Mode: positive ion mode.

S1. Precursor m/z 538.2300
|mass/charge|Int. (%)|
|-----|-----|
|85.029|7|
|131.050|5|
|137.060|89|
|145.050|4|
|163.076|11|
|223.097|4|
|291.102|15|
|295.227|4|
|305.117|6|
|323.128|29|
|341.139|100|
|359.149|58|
[M+NH4]+ of C26H32O11; a weak lead is Matairesinoside, COc1cc(CC2COC(=O)C2Cc2ccc(OC3OC(CO)C(O)C(O)C3O)c(OC)c2)ccc1O or something close to it. Likely class: Lignan glycosides. Retention time: 299 s.
Structure candidates for C26H32O11 [M+NH4]+, most likely first: Matairesinoside, COc1cc(CC2COC(=O)C2Cc2ccc(OC3OC(CO)C(O)C(O)C3O)c(OC)c2)ccc1O (53%); Styraxlignolide d, COc1cc(CC2C(=O)OCC2Cc2ccc(OC3OC(CO)C(O)C(O)C3O)c(OC)c2)ccc1O (8%); other (39%)
Assigned peaks: m/z 85.029 C4H5O2+; m/z 131.050 C9H7O+; m/z 137.060 C8H9O2+; m/z 145.050 C6H9O4+; m/z 163.076 C10H11O2+; m/z 223.097 C12H15O4+; m/z 291.102 C19H15O3+; m/z 295.227 C18H31O3+; m/z 341.139 C20H21O5+; m/z 359.149 C20H23O6+

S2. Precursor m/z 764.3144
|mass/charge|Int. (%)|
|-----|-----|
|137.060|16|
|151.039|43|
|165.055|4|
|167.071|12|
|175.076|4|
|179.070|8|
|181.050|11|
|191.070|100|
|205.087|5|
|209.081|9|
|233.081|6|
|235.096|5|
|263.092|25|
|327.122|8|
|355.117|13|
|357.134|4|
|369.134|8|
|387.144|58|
[M+NH4]+ of C37H46O16; a weak lead is COc1cc(C2OC(c3cc(OC)c(OC(CO)C(O)c4ccc(OC5OC(CO)C(O)C(O)C5O)c(OC)c4)c(OC)c3)C3COCC23)ccc1O or something close to it. Retention time: 300 s.
Assigned peaks: m/z 137.060 C8H9O2+; m/z 151.039 C8H7O3+; m/z 165.055 C9H9O3+; m/z 167.071 C9H11O3+; m/z 175.076 C11H11O2+; m/z 179.070 C10H11O3+; m/z 181.050 C9H9O4+; m/z 191.070 C11H11O3+; m/z 205.087 C12H13O3+; m/z 209.081 C11H13O4+; m/z 233.081 C13H13O4+; m/z 235.096 C13H15O4+; m/z 263.092 C14H15O5+; m/z 327.122 C19H19O5+; m/z 355.117 C20H19O6+; m/z 357.134 C20H21O6+; m/z 369.134 C21H21O6+; m/z 387.144 C21H23O7+

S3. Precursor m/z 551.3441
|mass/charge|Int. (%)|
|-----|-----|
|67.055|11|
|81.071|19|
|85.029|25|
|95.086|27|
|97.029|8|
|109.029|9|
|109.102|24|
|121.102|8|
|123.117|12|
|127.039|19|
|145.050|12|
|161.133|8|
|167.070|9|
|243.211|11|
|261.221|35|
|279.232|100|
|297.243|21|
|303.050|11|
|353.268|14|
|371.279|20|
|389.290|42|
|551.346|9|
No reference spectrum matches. Formula candidates: C27H51O11+, score 0.47. Precursor loses C6H10O5 to 389.290. Small ions: 161.133 C12H17+, 127.039 C6H7O3+, 123.117 C9H15+, 121.102 C9H13+, 109.102 C8H13+, 109.029 C6H5O2+, 97.029 C5H5O2+, 95.086 C7H11+, 85.029 C4H5O2+, 81.071 C6H9+, 67.055 C5H7+. Retention time: 302 s.

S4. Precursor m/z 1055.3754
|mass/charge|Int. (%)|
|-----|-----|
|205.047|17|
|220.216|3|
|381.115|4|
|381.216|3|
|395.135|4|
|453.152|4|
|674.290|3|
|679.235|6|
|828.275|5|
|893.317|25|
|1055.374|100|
Ion C50H64NaO23+, likely [M+Na]+ of C50H64O23; structure open. Another ion of the same compound would help confirm this. Retention time: 303 s.
Assigned peaks: m/z 205.047 C9H10NaO4+; m/z 395.135 C19H23O9+; m/z 453.152 C23H26NaO8+; m/z 674.290 C33H47NaO13+•; m/z 679.235 C34H40NaO13+; m/z 1055.374 C50H64NaO23+ (precursor)

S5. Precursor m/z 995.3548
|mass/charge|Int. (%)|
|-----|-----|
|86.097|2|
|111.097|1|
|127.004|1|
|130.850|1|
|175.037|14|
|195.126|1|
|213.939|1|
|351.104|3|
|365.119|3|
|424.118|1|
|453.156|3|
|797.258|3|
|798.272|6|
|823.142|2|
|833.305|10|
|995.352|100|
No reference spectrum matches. No formula scored well. Precursor loses C6H10O5 to 833.305. Small ions: 127.004 C5H3O4+, 86.097 C5H12N+. Retention time: 305 s.

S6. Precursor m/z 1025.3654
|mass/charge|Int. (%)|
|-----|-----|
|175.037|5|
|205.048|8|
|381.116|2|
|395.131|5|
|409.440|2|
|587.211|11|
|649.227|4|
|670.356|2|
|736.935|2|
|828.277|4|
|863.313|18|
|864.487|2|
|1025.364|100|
Ion C49H62NaO22+, likely [M+Na]+ of C49H62O22; structure open. Another ion of the same compound would help confirm this. Retention time: 306 s.
Assigned peaks: m/z 175.037 C8H8NaO3+; m/z 205.048 C9H10NaO4+; m/z 381.116 C16H22NaO9+; m/z 395.131 C17H24NaO9+; m/z 1025.364 C49H62NaO22+ (precursor)

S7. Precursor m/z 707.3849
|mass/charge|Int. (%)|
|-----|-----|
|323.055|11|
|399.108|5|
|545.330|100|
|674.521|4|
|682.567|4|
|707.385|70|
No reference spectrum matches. Formula candidates: C38H61O8P2+, score 0.09. Precursor loses C6H10O5 to 545.330. Retention time: 308 s.

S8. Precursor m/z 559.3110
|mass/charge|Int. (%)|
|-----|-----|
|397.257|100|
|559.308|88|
Ion formula probably C26H48NaO11+. This scan alone may not settle the call. Retention time: 310 s.
Assigned peaks: m/z 397.257 C20H38NaO6+; m/z 559.308 C26H48NaO11+ (precursor)

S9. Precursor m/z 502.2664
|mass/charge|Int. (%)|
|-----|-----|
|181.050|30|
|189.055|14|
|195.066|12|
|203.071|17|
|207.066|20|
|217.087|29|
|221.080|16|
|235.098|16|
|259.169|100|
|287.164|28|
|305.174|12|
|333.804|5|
Ion C24H40NO10+, likely [M+NH4]+ of C24H36O10; structure open. This scan alone may not settle the call. Retention time: 311 s.
Assigned peaks: m/z 181.050 C9H9O4+; m/z 189.055 C11H9O3+; m/z 195.066 C10H11O4+; m/z 203.071 C12H11O3+; m/z 207.066 C11H11O4+; m/z 217.087 C13H13O3+; m/z 221.080 C12H13O4+; m/z 235.098 C13H15O4+; m/z 259.169 C17H23O2+; m/z 305.174 C18H25O4+

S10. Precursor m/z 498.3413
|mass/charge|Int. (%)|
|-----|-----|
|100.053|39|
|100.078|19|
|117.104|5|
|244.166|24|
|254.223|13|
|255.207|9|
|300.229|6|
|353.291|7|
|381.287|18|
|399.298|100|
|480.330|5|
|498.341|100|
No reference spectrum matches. No formula scored well. Retention time: 314 s.

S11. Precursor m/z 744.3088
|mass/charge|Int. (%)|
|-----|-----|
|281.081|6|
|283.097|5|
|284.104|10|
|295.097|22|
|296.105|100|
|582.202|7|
Ion C34H50NO17+, likely [M+NH4]+ of C34H46O17; structure open. This scan alone may not settle the call. Retention time: 315 s.
Assigned peaks: m/z 281.081 C17H13O4+; m/z 283.097 C17H15O4+; m/z 284.104 C17H16O4+•; m/z 295.097 C18H15O4+; m/z 296.105 C18H16O4+•; m/z 582.202 C23H36NO16+

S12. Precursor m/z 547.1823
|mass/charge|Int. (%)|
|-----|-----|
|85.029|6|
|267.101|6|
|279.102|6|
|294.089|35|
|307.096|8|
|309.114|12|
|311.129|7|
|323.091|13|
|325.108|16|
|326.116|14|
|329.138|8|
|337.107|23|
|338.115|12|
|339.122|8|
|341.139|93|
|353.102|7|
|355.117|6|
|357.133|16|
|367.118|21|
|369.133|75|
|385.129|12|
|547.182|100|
Ion formula probably C27H31O12+. Retention time: 317 s.
Assigned peaks: m/z 85.029 C4H5O2+; m/z 267.101 C17H15O3+; m/z 279.102 C18H15O3+; m/z 294.089 C18H14O4+•; m/z 307.096 C19H15O4+; m/z 309.114 C19H17O4+; m/z 311.129 C19H19O4+; m/z 323.091 C19H15O5+; m/z 325.108 C19H17O5+; m/z 326.116 C19H18O5+•; m/z 329.138 C19H21O5+; m/z 337.107 C20H17O5+; m/z 338.115 C20H18O5+•; m/z 339.122 C20H19O5+; m/z 341.139 C20H21O5+; m/z 353.102 C20H17O6+; m/z 355.117 C20H19O6+; m/z 357.133 C20H21O6+; m/z 367.118 C21H19O6+; m/z 369.133 C21H21O6+; m/z 385.129 C21H21O7+; m/z 547.182 C27H31O12+ (precursor)

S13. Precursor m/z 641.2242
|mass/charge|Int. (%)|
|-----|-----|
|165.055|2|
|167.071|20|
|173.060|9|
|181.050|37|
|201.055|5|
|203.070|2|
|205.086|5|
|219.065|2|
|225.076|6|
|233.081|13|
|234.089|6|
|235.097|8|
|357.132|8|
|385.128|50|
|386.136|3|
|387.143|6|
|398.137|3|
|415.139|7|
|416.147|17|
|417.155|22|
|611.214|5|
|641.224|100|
Ion formula probably C33H37O13+. Retention time: 318 s.
Assigned peaks: m/z 165.055 C9H9O3+; m/z 167.071 C9H11O3+; m/z 173.060 C11H9O2+; m/z 181.050 C9H9O4+; m/z 201.055 C12H9O3+; m/z 203.070 C12H11O3+; m/z 205.086 C12H13O3+; m/z 219.065 C12H11O4+; m/z 225.076 C11H13O5+; m/z 233.081 C13H13O4+; m/z 234.089 C13H14O4+•; m/z 235.097 C13H15O4+; m/z 357.132 C20H21O6+; m/z 385.128 C21H21O7+; m/z 387.143 C21H23O7+; m/z 415.139 C22H23O8+; m/z 416.147 C22H24O8+•; m/z 417.155 C22H25O8+; m/z 611.214 C32H35O12+ (loss of CH2O); m/z 641.224 C33H37O13+ (precursor)

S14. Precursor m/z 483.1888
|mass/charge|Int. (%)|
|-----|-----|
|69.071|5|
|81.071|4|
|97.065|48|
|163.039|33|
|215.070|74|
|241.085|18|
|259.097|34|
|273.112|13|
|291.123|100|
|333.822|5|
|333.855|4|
Ion C23H31O11+, likely [M+H]+ of C23H30O11; structure open. Retention time: 322 s.
Assigned peaks: m/z 69.071 C5H9+; m/z 81.071 C6H9+; m/z 97.065 C6H9O+; m/z 163.039 C9H7O3+; m/z 215.070 C13H11O3+; m/z 241.085 C15H13O3+; m/z 259.097 C15H15O4+; m/z 273.112 C16H17O4+; m/z 291.123 C16H19O5+

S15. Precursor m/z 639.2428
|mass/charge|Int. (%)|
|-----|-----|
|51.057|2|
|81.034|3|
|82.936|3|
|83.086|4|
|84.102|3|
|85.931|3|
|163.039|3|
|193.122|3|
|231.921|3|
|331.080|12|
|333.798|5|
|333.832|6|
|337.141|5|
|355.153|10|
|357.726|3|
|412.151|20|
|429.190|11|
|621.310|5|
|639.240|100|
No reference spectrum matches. Formula candidates: C34H39O12+, score 0.48. Small ions: 83.086 C6H11+, 81.034 C5H5O+. Retention time: 323 s.

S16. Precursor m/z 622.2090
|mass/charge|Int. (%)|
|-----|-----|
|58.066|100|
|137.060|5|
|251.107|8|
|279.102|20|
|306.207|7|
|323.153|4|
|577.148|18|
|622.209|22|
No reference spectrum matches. Formula candidates: C36H32NO9+, score 0.13. Small ions: 58.066 C3H8N+. Retention time: 325 s.

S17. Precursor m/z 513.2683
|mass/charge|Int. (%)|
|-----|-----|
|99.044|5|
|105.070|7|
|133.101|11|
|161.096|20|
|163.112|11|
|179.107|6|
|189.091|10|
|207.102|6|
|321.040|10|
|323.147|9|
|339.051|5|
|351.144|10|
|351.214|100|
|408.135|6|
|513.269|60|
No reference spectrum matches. No formula scored well. Precursor loses C6H10O5 to 351.214. Small ions: 133.101 C10H13+, 105.070 C8H9+. Retention time: 326 s.

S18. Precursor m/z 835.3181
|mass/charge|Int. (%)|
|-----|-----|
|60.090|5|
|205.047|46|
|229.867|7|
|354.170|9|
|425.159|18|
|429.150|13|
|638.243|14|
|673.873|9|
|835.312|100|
Ion C42H52NaO16+, likely [M+Na]+ of C42H52O16; structure open. Retention time: 332 s.
Structure candidates for C42H52O16 [M+Na]+, most likely first: COc1cc(C(O)C(CO)Oc2c(OC)cc(C(O)C(CO)Oc3c(OC)cc(C4Oc5c(OC)cc(CCCO)cc5C4CO)cc3OC)cc2OC)ccc1O (in silico) (20%); other (80%)
Assigned peaks: m/z 205.047 C9H10NaO4+; m/z 354.170 C18H26O7+•; m/z 429.150 C30H21O3+; m/z 835.312 C42H52NaO16+ (precursor)

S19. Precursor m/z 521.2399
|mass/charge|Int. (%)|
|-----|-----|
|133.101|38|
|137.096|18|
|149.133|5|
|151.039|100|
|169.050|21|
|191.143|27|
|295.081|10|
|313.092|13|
Ion C27H37O10+, likely [M+H]+ of C27H36O10; structure open. Likely class: Tannins. Retention time: 333 s.
Structure candidates for C27H36O10 [M+H]+, most likely first: COc1cc(C(=O)OCC2OC(OC(C)C=CC3C(C)=CC(=O)CC3(C)C)C(O)C(O)C2O)ccc1O (in silico) (16%); other (84%)
Assigned peaks: m/z 133.101 C10H13+; m/z 137.096 C9H13O+; m/z 149.133 C11H17+; m/z 151.039 C8H7O3+; m/z 169.050 C8H9O4+; m/z 191.143 C13H19O+; m/z 295.081 C14H15O7+; m/z 313.092 C14H17O8+

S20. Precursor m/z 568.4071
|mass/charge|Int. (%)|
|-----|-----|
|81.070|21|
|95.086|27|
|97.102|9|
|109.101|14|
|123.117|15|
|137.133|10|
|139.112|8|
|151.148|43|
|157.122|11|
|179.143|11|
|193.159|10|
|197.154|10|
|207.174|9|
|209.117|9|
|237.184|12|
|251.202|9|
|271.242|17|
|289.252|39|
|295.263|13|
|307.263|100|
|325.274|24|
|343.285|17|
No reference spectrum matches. No formula scored well. Small ions: 151.148 C11H19+, 139.112 C9H15O+, 137.133 C10H17+, 123.117 C9H15+, 109.101 C8H13+, 97.102 C7H13+, 95.086 C7H11+, 81.070 C6H9+. Retention time: 335 s.

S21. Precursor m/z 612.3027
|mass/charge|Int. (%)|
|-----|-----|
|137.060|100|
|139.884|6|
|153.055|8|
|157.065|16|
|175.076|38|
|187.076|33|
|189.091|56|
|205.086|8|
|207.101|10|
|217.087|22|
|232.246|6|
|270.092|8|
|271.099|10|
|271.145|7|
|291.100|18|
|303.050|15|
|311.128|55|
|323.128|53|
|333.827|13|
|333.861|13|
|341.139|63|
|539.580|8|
Ion C30H46NO12+, likely [M+NH4]+ of C30H42O12; structure open. Retention time: 337 s.
Structure candidates for C30H42O12 [M+NH4]+, most likely first: CCCCOC(c1ccc(O)c(OC)c1)C1COC(c2ccc(O)c(OC)c2)C1COC1OC(CO)C(O)C(O)C1O (34%); CCCCOC(c1ccc(O)c(OC)c1)C1COC(c2ccc(OC3OC(CO)C(O)C(O)C3O)c(OC)c2)C1CO (in silico) (5%); other (61%)
Assigned peaks: m/z 137.060 C8H9O2+; m/z 153.055 C8H9O3+; m/z 157.065 C11H9O+; m/z 175.076 C11H11O2+; m/z 187.076 C12H11O2+; m/z 189.091 C12H13O2+; m/z 205.086 C12H13O3+; m/z 207.101 C12H15O3+; m/z 217.087 C13H13O3+; m/z 270.092 C19H12NO+; m/z 303.050 C15H11O7+; m/z 311.128 C19H19O4+; m/z 323.128 C20H19O4+

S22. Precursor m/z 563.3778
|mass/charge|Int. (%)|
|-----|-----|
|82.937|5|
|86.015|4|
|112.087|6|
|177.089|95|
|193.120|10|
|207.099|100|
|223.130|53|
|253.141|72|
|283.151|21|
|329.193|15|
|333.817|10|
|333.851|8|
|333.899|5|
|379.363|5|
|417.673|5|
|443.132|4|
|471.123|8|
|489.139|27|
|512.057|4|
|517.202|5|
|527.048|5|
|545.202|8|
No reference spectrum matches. Formula candidates: C27H56NaO10+, score 0.09. Small ions: 112.087 C5H10N3+. Retention time: 341 s.

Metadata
Species: Berberis aquifolium
MS platform: Orbitrap Fusion
Material: leaf
Setting: botanical garden, adult live plants
Study: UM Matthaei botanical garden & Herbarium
